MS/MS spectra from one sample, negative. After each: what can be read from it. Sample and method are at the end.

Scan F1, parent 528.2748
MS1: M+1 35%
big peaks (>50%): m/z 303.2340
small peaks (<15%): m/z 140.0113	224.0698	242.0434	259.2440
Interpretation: Ion C26H43NO8P-, likely [M-H]- of C26H44NO8P; structure open. Likely class: Glycerophospholipids. Retention time: 1.6 min. CE 25.
Possible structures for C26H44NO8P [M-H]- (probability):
CCCCCC=CCC=CCC=CCC=CCCCC(=O)OC(COC=O)COP(=O)(O)OCCN (in silico) (12%)
CCCCCC=CCC=CCC=CCC=CCCCC(=O)OCC(COP(=O)(O)OCCN)OC=O (in silico) (6%)
none of these (82%)
Fragment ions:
303.2340 C20H31O2-
259.2440 C19H31-
242.0434 C6H13NO7P-
224.0698 C7H15NO5P-
140.0113 C2H7NO4P-

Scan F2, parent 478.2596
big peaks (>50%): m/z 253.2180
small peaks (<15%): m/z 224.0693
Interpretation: Tentative formulas, best first: C22H41NO8P- (score 0.59, explains 86%). Top candidate: [M-H]- of C22H42NO8P. If C22H41NO8P-: assigned ions: 253.2180 C16H29O2-, 224.0693 C7H15NO5P-. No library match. The spectrum may be mixed. Retention time: 1.6 min. CE 25.

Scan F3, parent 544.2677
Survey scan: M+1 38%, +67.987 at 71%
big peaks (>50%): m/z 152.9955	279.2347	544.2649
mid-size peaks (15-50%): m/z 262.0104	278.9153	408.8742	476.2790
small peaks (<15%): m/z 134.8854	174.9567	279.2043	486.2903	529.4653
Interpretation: Probably LPE 18:2, C23H44NO7P, as [M-H+HCOONa]-. Another ion of the same compound would help confirm this. Retention time: 1.6 min. CE 25.
Fragment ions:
544.2649 C24H44NNaO9P- precursor
476.2790 C23H43NO7P- (loss of CHNaO2)
279.2347 C18H31O2-
262.0104 C6H10NNaO7P-

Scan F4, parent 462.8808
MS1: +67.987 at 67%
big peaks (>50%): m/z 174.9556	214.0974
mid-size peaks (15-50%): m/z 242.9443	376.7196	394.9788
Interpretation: Reads as inorganic or metal-containing ion. Retention time: 1.6 min. CE 25.

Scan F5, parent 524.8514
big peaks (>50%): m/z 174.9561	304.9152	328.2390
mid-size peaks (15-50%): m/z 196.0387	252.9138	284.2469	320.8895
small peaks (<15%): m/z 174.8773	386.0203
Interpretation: Reads as inorganic or metal-containing ion. The spectrum may be mixed. Retention time: 1.6 min. CE 25.

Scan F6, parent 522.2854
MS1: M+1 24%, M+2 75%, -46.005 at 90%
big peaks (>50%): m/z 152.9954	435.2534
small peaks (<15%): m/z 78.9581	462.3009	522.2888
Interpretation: The ion is C24H45NO9P-. A better scan would help confirm this. Retention time: 1.6 min. CE 25.
Fragment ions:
522.2888 C24H45NO9P- precursor
435.2534 C21H40O7P- (loss of C3H5NO2)
152.9954 C3H6O5P-

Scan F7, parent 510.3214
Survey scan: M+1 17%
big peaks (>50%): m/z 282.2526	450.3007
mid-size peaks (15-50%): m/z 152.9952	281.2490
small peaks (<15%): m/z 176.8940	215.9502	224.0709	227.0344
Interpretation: Tentatively the lipid LPC O-15:1 (C23H48NO6P, [M+HCOO]-). Retention time: 1.7 min. CE 25.
Fragment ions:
450.3007 C22H45NO6P- (loss of C2H4O2)
281.2490 C18H33O2-
224.0709 C7H15NO5P-

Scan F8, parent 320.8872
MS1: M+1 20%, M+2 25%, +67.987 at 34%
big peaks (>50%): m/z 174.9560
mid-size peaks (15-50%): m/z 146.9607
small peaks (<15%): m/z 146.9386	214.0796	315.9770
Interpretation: Reads as inorganic or metal-containing ion. Retention time: 1.7 min. CE 25.

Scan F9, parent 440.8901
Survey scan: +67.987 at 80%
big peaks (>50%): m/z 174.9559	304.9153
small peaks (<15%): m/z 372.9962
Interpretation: Reads as inorganic or metal-containing ion. A better scan would help confirm this. Retention time: 1.7 min. CE 25.

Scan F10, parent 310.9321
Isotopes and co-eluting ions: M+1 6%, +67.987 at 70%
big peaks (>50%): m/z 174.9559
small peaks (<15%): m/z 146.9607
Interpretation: Reads as inorganic or metal-containing ion. Retention time: 1.7 min. CE 25.

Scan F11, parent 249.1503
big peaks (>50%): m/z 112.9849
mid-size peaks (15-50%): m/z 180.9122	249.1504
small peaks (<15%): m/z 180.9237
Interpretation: Tentative composition C15H21O3-. The call may need more than this one scan. The spectrum may be mixed. Retention time: 1.7 min. CE 25.

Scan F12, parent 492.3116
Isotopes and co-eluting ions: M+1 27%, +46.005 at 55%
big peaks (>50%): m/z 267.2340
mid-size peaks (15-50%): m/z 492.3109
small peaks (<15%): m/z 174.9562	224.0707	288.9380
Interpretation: Ion C24H47NO7P-, likely [M-H]- of C24H48NO7P; structure open. Likely class: Glycerophospholipids. Retention time: 1.7 min. CE 25.
Possible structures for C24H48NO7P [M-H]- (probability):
CCCCCCCC=CCCCCCCCC(=O)OCC(O)COP(=O)(O)OCCN(C)C (in silico) (10%)
CCCCCCC1CC1CCCCCCCC(=O)OCC(O)COP(=O)(O)OCCN(C)C (in silico) (5%)
none of these (85%)
Fragment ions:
492.3109 C24H47NO7P- precursor
267.2340 C17H31O2-
224.0707 C7H15NO5P-

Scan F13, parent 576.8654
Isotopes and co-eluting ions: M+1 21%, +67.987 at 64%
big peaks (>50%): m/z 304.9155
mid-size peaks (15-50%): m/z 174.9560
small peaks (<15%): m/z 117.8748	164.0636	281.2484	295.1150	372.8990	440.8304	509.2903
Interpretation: Reads as inorganic or metal-containing ion. Retention time: 1.7 min. CE 25.

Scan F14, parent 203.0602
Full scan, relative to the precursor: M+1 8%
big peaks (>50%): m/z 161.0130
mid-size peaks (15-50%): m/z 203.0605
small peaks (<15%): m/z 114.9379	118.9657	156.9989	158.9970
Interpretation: Mass differences fit C3H6 to 161.0130. Tentative formulas, best first: C7H12N2O3P- (score 0.12, explains 60%). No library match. Retention time: 1.7 min. CE 25.

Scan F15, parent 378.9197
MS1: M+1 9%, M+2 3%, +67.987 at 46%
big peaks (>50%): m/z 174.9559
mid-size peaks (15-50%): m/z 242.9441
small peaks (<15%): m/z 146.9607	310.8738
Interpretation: Reads as inorganic or metal-containing ion. Retention time: 1.7 min. CE 25.

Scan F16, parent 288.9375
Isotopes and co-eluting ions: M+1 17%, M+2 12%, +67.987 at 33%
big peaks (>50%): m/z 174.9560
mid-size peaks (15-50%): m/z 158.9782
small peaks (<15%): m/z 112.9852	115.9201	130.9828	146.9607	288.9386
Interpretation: Reads as inorganic or metal-containing ion. Retention time: 1.7 min. CE 25.

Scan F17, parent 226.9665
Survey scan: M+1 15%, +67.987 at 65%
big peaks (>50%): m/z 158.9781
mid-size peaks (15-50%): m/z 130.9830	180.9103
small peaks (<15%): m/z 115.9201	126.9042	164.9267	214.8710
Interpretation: Reads as inorganic or metal-containing ion. Retention time: 1.7 min. CE 25.

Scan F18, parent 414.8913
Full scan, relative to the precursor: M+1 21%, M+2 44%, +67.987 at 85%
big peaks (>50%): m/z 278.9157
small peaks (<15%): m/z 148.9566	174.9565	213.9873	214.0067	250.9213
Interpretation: Reads as inorganic or metal-containing ion. Retention time: 1.7 min. CE 25.

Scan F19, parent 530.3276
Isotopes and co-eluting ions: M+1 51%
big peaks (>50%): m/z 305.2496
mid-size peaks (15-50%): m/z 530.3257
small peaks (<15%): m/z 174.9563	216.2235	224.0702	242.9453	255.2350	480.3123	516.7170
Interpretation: Ion C27H49NO7P-, likely [M-H]- of C27H50NO7P; structure open. Retention time: 1.7 min. CE 25.
Possible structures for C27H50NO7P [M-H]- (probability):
CCCCCCCCC=CCC=CCC=CCCCC(=O)OCC(O)COP(=O)(O)OCCN(C)C (in silico) (12%)
none of these (88%)
Fragment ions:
530.3257 C27H49NO7P- precursor
480.3123 C23H47NO7P- (loss of C4H2)
305.2496 C20H33O2-
224.0702 C7H15NO5P-

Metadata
Source: Homo sapiens
Instrument: ABI Sciex 6600 TripleTOF
Study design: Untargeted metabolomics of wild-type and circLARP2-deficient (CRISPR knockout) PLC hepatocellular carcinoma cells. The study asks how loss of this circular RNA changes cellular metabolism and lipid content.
Genotype: circLARP2 knockout
Material: Cultured cells
Strain: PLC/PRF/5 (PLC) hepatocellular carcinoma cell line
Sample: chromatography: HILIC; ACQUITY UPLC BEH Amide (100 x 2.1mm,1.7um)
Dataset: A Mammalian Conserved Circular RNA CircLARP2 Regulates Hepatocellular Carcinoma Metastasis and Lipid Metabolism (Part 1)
